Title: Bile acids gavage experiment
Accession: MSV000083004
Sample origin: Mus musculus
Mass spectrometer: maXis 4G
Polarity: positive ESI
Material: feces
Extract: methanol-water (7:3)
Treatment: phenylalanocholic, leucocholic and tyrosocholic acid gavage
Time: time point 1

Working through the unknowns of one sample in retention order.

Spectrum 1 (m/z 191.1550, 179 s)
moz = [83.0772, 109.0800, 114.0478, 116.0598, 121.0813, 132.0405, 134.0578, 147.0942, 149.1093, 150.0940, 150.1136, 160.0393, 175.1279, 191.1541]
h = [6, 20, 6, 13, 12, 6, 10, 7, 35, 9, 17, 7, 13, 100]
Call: Precursor loses C3H6 to 149.1093.

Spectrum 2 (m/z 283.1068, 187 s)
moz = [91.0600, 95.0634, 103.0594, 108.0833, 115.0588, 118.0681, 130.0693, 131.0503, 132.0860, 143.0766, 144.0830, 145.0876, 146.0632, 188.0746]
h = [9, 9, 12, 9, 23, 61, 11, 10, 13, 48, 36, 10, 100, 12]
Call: Best ion formula, uncertain: C16H15N2O3+. A better scan would help confirm this. Much of the strong signal is not assigned to this ion.

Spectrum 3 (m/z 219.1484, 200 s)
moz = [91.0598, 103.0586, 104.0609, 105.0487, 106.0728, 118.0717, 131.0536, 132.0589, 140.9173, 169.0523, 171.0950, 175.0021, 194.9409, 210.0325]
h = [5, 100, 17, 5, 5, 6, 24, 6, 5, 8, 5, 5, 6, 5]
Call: Best ion formula, uncertain: C13H19N2O+. This spectrum alone may not be enough to confirm it. Much of the strong signal is not assigned to this ion.
